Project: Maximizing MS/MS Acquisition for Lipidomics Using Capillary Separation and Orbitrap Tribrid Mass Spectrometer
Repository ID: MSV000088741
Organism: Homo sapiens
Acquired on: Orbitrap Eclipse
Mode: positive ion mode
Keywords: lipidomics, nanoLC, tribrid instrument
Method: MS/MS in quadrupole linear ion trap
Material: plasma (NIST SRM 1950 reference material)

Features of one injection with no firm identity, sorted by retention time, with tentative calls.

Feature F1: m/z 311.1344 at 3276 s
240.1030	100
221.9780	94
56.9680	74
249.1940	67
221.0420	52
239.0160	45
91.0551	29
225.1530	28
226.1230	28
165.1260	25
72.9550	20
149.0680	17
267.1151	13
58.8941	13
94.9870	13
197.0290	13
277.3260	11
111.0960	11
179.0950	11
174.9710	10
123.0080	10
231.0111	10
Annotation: Likely siloxane background ion. A better scan would help confirm this.

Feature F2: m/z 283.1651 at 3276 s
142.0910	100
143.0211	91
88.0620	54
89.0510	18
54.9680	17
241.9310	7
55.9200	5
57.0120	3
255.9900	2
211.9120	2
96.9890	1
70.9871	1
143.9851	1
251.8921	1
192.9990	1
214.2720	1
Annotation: Best ion formula, uncertain: C14H23N2O4+. A better scan would help confirm this.
Candidates for C7H11NO2 [2M+H]+, with the chance of each: 1-morpholin-4-ylprop-2-en-1-one, C=CC(=O)N1CCOCC1, p=0.24; none of these, p=0.76
Assigned peaks: 143.0211 C5H5NO4+•

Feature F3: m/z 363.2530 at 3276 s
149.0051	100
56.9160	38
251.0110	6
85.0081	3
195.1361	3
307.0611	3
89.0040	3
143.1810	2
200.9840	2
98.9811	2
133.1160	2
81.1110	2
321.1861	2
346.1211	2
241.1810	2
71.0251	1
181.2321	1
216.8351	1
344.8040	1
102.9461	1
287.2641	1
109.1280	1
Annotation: Best ion formula, uncertain: C22H35O4+. A better scan would help confirm this. Much of the strong signal is not assigned to this ion.

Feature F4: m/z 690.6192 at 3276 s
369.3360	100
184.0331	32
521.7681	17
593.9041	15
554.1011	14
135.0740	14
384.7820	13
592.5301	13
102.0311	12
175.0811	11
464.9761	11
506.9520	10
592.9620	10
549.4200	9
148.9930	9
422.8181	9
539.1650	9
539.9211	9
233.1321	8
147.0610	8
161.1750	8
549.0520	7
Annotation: Best ion formula, uncertain: C47H80NO2+. A better scan would help confirm this. Much of the strong signal is not assigned to this ion.

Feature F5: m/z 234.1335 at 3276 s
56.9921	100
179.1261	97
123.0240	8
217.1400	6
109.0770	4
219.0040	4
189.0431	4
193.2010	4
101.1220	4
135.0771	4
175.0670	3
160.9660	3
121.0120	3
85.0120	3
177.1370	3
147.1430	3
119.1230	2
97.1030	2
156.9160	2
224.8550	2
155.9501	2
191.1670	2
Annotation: Best ion formula, uncertain: C10H20NO5+. Much of the strong signal is not assigned to this ion.

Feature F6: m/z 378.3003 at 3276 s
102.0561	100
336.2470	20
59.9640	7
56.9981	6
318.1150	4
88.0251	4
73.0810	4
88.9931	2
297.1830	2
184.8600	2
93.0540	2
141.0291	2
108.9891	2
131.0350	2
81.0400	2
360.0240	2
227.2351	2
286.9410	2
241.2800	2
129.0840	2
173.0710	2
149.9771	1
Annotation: Best ion formula, uncertain: C23H40NO3+.

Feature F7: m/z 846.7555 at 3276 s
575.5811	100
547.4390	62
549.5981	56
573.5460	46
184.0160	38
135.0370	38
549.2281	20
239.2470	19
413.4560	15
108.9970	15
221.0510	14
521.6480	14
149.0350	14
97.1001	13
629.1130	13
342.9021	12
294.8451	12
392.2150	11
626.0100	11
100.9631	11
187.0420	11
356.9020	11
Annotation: Best ion formula, uncertain: C53H100NO6+.

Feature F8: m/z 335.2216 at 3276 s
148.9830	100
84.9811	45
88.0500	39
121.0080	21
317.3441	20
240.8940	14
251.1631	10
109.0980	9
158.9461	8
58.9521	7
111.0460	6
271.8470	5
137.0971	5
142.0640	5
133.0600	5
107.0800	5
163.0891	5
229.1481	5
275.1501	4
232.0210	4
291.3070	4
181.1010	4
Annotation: Best ion formula, uncertain: C20H31O4+. A better scan would help confirm this. Much of the strong signal is not assigned to this ion.

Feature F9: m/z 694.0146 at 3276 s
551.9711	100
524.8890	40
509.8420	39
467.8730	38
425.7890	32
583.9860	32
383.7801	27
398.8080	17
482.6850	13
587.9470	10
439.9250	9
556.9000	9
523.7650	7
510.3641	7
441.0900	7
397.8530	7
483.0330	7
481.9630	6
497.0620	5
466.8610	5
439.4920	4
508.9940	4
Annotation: Likely inorganic or metal-containing ion.

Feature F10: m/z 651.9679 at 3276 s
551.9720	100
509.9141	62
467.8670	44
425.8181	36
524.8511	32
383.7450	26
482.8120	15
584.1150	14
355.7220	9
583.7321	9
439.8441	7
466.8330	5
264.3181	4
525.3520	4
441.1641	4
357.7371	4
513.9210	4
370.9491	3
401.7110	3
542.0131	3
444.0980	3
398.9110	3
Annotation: Likely inorganic or metal-containing ion.

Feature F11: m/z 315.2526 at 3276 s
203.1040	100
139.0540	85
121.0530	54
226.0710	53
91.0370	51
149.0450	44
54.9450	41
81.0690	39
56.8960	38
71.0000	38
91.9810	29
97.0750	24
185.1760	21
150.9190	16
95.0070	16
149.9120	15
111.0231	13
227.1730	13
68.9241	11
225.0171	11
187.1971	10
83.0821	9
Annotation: Best ion formula, uncertain: C18H35O4+. A better scan would help confirm this. Much of the strong signal is not assigned to this ion.

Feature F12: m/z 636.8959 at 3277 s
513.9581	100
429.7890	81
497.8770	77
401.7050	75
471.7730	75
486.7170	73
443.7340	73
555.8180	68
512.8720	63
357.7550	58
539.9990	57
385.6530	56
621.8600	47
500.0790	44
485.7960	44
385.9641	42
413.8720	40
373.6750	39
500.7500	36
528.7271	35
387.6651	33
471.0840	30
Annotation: Likely inorganic or metal-containing ion.

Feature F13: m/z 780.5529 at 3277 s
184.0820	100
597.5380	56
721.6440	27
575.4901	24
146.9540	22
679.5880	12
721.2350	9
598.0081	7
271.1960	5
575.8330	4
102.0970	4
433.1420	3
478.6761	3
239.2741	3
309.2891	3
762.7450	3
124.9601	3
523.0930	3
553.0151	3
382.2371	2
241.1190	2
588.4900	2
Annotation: Best ion formula, uncertain: C44H79NO8P+.

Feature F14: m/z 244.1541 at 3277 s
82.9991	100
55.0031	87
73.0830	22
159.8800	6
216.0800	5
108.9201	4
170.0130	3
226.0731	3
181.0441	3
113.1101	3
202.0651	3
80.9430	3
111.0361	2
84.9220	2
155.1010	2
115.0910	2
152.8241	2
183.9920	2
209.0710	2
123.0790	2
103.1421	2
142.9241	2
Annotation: Ion formula C12H22NO4+; adduct and structure open. A better scan would help confirm this.

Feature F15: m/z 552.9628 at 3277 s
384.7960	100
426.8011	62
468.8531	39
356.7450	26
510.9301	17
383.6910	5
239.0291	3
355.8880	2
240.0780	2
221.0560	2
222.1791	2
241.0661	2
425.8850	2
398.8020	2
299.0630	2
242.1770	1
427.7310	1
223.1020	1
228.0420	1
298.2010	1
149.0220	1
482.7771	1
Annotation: Likely inorganic or metal-containing ion.

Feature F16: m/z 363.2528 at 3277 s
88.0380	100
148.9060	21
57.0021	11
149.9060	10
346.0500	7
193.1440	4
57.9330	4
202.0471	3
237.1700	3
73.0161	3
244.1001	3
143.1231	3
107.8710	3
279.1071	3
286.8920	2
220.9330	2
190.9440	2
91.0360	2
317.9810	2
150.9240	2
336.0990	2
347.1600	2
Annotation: Ion formula C22H35O4+; adduct and structure open. A better scan would help confirm this. Much of the strong signal is not assigned to this ion.

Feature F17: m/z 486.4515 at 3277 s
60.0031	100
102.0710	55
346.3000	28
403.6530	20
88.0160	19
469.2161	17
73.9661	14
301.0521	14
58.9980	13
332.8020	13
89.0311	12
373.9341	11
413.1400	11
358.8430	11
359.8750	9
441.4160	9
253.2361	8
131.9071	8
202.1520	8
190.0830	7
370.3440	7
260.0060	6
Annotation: Best ion formula, uncertain: C29H60NO4+. Much of the strong signal is not assigned to this ion.

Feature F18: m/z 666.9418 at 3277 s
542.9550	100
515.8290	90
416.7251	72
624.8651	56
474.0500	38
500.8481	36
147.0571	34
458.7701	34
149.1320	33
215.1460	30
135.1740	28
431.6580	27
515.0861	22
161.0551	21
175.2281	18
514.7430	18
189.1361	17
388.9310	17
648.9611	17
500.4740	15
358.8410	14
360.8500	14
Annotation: No confident match or formula.

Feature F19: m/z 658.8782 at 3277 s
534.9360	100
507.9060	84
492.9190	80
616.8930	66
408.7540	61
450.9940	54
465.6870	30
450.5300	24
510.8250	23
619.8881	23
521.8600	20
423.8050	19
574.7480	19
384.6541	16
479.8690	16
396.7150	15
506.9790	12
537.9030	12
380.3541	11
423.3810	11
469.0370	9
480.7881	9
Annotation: Likely inorganic or metal-containing ion.

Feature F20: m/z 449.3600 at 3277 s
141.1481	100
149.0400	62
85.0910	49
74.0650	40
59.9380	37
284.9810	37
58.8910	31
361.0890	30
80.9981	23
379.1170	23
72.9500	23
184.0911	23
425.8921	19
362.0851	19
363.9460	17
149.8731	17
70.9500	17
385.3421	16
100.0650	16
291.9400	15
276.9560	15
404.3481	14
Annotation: Best ion formula, uncertain: C26H50NaO4+. This ion alone may not settle the call. Much of the strong signal is not assigned to this ion.

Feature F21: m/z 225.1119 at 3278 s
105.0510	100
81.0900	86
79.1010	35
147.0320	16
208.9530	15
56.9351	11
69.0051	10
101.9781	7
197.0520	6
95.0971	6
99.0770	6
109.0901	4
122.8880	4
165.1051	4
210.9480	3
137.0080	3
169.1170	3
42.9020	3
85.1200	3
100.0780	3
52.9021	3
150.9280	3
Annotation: Ion formula C12H17O4+; adduct and structure open. A better scan would help confirm this.

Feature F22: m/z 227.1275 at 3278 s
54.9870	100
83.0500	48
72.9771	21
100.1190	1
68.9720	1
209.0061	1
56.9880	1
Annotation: Ion formula C12H19O4+; adduct and structure open. A better scan would help confirm this. Much of the strong signal is not assigned to this ion.
